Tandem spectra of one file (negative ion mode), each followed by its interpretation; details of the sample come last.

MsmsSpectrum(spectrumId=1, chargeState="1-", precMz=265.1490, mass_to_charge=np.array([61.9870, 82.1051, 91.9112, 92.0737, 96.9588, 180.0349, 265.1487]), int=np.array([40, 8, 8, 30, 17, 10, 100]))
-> Ion formula probably C12H25O4S-. tR 716 s. CE 24.

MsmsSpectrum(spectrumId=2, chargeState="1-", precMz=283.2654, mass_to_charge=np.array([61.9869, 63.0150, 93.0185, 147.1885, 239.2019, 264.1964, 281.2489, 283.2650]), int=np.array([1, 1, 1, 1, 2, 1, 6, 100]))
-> Ion formula C18H35O2-; adduct and structure open. May be an in-source fragment. tR 717 s. CE 24.

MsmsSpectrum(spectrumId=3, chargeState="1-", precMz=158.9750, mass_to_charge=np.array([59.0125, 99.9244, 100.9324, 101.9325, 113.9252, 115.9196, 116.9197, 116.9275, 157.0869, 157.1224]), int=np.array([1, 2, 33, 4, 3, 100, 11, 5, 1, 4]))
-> Reads as inorganic or metal-containing ion. Estimated probability 0.80. tR 717 s. CE 24.

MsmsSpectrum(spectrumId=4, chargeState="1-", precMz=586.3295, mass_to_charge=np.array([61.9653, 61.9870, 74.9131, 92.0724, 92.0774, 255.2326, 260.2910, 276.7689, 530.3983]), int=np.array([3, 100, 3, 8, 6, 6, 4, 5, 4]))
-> Candidate ion formulas, none certain: C33H49NO6P- 0.32; C26H54NO9P2- 0.25. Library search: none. tR 717 s. CE 24.

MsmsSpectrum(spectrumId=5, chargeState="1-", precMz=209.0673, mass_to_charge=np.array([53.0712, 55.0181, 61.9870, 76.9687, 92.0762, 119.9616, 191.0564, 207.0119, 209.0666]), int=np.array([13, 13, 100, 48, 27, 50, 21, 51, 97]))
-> Precursor loses H2O to 191.0564. No confident formula. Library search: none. tR 718 s. CE 24.

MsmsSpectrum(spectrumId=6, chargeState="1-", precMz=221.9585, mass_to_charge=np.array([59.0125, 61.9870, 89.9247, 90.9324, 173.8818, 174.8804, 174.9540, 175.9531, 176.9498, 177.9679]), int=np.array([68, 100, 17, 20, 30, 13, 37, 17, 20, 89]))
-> Reads as inorganic or metal-containing ion. Estimated probability 0.80. tR 718 s. CE 24.

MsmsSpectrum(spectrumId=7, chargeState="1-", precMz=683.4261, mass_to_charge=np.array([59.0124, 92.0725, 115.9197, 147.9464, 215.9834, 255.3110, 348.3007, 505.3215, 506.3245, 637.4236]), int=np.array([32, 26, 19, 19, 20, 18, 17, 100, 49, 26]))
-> Precursor loses CH2O2 to 637.4236. No confident formula. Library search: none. tR 719 s. CE 24.

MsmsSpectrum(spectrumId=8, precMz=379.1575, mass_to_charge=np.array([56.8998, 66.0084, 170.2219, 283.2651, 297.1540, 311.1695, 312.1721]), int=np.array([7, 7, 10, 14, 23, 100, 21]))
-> Ion formula probably C18H28NaO5S-. This ion alone may not settle the call. Estimated probability 0.61. tR 719 s. CE 24.

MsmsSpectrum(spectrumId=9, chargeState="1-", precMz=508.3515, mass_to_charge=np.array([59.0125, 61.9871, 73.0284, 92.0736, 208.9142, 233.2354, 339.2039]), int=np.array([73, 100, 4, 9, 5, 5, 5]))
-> Candidate ion formulas, none certain: C25H50NO9- 0.48. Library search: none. tR 720 s. CE 24.

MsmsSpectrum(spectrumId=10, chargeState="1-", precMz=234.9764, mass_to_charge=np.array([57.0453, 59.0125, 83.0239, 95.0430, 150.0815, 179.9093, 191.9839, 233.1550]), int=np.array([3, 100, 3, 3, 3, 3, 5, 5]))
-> Candidate ion formulas, none certain: C4H9ClO7P- 0.14; C3H9O8P2- 0.10. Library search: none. tR 721 s. CE 24.

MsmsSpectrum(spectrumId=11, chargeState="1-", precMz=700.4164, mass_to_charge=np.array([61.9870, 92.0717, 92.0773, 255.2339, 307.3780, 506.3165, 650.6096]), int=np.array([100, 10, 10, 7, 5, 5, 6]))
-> Candidate ion formulas, none certain: C36H63NO10P- 0.33. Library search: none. tR 722 s. CE 24.

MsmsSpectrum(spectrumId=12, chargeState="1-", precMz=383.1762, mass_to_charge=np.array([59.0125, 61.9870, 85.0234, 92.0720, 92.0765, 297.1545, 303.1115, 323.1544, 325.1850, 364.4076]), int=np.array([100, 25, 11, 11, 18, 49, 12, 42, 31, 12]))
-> Precursor loses C2H4O2 to 323.1544. No confident formula. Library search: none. tR 722 s. CE 24.

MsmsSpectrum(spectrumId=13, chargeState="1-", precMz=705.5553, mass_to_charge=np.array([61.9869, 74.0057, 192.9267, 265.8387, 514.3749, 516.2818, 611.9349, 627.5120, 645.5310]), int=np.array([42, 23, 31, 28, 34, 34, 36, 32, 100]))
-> Precursor loses C2H4O2 to 645.5310, C6H6 to 627.5120. No confident formula. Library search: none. tR 722 s. CE 24.

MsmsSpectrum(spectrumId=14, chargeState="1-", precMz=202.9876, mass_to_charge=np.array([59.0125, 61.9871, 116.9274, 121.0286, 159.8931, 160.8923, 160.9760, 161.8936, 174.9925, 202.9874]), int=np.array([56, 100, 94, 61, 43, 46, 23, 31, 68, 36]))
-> Precursor loses CO to 174.9925, C2H2O to 160.9760. No confident formula. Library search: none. tR 723 s. CE 24.

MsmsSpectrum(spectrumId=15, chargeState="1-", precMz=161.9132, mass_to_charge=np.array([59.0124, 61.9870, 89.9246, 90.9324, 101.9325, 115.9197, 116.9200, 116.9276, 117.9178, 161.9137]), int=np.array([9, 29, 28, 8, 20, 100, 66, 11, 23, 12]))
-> Reads as inorganic or metal-containing ion. Estimated probability 0.80. The spectrum may be mixed. tR 724 s. CE 24.

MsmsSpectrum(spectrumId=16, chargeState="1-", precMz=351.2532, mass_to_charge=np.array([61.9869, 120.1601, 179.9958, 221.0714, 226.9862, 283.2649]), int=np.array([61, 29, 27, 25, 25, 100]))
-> Ion formula probably C21H35O4-. Much of the strong signal is not assigned to this ion. tR 724 s. CE 24.

MsmsSpectrum(spectrumId=17, chargeState="1-", precMz=269.2497, mass_to_charge=np.array([59.0126, 70.9660, 92.0729, 138.9527, 267.2346, 269.2494]), int=np.array([61, 7, 14, 6, 14, 100]), ion=["C2H3O2-", "", "", "", "", "C17H33O2- (precursor)"])
-> Ion formula probably C17H33O2-. Estimated probability 0.75. The spectrum may be mixed. tR 726 s. CE 24.

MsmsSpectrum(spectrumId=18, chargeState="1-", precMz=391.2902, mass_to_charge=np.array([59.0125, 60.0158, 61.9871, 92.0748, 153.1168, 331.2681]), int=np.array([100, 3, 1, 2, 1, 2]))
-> Candidate ion formulas, none certain: C21H43O4S- 0.28. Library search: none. tR 727 s. CE 24.

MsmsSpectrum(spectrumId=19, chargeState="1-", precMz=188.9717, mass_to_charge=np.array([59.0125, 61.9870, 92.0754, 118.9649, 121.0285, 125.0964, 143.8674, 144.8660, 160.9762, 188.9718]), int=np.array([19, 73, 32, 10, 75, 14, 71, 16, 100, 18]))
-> Precursor loses CO to 160.9762. No confident formula. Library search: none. tR 728 s. CE 24.

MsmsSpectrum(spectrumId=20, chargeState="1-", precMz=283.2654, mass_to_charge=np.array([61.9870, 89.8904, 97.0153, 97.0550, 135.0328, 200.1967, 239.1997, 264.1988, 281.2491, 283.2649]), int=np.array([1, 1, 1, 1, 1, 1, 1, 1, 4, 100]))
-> Ion formula C18H35O2-; adduct and structure open. This scan alone may not settle the call. tR 728 s. CE 24.

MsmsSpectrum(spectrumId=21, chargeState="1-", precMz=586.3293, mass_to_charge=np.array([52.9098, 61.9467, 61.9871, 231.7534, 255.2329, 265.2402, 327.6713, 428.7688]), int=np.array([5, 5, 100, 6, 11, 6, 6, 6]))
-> Candidate ion formulas, none certain: C26H54NO9P2- 0.16. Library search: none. tR 729 s. CE 24.

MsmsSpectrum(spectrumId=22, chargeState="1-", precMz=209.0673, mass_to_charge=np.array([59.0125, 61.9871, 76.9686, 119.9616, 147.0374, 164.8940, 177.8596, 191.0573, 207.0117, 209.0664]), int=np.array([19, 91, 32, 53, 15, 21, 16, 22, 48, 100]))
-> No confident formula. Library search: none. The spectrum may be mixed. tR 729 s. CE 24.

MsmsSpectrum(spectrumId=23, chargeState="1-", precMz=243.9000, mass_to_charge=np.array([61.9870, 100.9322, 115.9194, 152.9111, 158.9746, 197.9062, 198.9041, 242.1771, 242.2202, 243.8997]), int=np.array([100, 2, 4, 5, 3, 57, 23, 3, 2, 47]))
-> Reads as inorganic or metal-containing ion. Estimated probability 0.80. tR 729 s. CE 24.

MsmsSpectrum(spectrumId=24, chargeState="1-", precMz=325.1855, mass_to_charge=np.array([92.0740, 183.0130, 325.1851]), int=np.array([1, 1, 100]), ion=["", "C8H7O3S-", "C18H29O3S- (precursor)"])
-> Likely formula C18H30O3S ([M-H]-, ion C18H29O3S-). Likely class: Benzene and substituted derivatives. This scan alone may not settle the call. Estimated probability 0.87. tR 730 s. CE 24.
Possible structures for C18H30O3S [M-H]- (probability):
  Dodecylbenzenesulfonic acid, CCCCCCCCCCCCc1ccc(S(=O)(=O)O)cc1 (21%)
  4-dodecan-3-ylbenzenesulfonic acid, CCCCCCCCCC(CC)c1ccc(S(=O)(=O)O)cc1 (9%)
  2-dodecylbenzenesulfonic acid, CCCCCCCCCCCCc1ccccc1S(=O)(=O)O (9%)
  3-dodecylbenzenesulfonic acid, CCCCCCCCCCCCc1cccc(S(=O)(=O)O)c1 (6%)
  4-dodecan-2-ylbenzenesulfonic acid, CCCCCCCCCCC(C)c1ccc(S(=O)(=O)O)cc1 (5%)
  none of these (50%)

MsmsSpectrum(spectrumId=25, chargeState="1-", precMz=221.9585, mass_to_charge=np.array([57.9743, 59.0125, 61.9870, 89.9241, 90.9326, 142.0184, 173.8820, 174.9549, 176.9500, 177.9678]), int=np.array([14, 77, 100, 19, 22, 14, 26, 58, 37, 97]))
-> Reads as inorganic or metal-containing ion. Estimated probability 0.80. tR 730 s. CE 24.

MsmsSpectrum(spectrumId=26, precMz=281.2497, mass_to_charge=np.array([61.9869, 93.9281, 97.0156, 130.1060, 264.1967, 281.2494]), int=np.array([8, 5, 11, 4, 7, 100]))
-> Ion formula probably C18H33O2-. This scan alone may not settle the call. tR 731 s. CE 24.

MsmsSpectrum(spectrumId=27, chargeState="1-", precMz=311.1699, mass_to_charge=np.array([183.0122, 309.1520, 311.1695]), int=np.array([1, 1, 100]), ion=["C8H7O3S-", "", "C17H27O3S- (precursor)"])
-> Likely formula C17H28O3S ([M-H]-, ion C17H27O3S-). This scan alone may not settle the call. Estimated probability 0.91. tR 731 s. CE 24.

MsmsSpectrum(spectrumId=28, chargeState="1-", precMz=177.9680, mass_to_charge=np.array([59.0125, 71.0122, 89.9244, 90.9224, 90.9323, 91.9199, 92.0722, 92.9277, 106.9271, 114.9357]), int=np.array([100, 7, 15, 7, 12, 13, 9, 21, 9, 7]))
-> Reads as inorganic or metal-containing ion. Estimated probability 0.80. tR 732 s. CE 24.

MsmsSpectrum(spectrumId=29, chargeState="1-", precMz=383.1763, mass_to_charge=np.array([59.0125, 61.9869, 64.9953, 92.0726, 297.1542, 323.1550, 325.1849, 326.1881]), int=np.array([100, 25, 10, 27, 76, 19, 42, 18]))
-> Precursor loses C2H4O2 to 323.1550. Candidate ion formulas, none certain: C17H27N4O4S- 0.16. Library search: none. tR 733 s. CE 24.

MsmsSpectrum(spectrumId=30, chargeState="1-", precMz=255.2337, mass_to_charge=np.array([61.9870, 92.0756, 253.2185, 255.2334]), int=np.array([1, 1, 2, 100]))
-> Ion formula probably C16H31O2-. May be an in-source fragment. tR 734 s. CE 24.

MsmsSpectrum(spectrumId=31, chargeState="1-", precMz=407.1889, mass_to_charge=np.array([76.9073, 92.0749, 104.9365, 188.9717, 255.2335, 320.3073, 325.1852, 326.1902, 339.2003, 340.2055]), int=np.array([12, 15, 12, 14, 16, 12, 70, 23, 100, 22]), ion=["", "", "", "", "C16H31O2-", "", "", "", "", ""])
-> Ion formula probably C20H32NaO5S-. This ion alone may not settle the call. Estimated probability 0.51. tR 734 s. CE 24.

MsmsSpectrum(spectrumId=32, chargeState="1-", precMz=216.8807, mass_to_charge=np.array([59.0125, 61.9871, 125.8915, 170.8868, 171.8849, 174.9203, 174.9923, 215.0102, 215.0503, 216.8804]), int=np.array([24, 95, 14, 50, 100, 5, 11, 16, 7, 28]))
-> Reads as inorganic or metal-containing ion. Estimated probability 0.80. tR 735 s. CE 24.

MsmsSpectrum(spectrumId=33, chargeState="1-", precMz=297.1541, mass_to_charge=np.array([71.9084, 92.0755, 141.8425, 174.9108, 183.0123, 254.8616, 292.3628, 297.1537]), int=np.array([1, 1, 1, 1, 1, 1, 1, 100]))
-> Ion formula C16H25O3S-; adduct and structure open. This scan alone may not settle the call. tR 735 s. CE 24.

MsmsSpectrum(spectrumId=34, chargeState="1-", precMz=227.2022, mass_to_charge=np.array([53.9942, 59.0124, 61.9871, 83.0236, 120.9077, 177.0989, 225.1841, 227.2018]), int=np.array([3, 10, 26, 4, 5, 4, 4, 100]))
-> Ion formula probably C14H27O2-. May be an in-source fragment. tR 735 s. CE 24.

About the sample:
Organism: Homo sapiens
MS platform: Thermo Q Exactive Orbitrap
Study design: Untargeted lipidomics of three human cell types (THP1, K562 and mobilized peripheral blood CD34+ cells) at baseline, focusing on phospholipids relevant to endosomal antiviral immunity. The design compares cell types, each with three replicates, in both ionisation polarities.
Material: cultured cells
Strain: mobilized peripheral blood CD34+ cells
This injection: group: mPB-CD34+; chromatography: Reversed phase; ACQUITY UPLC HSS T3 (150 x 2.1mm,1.8um)
Study: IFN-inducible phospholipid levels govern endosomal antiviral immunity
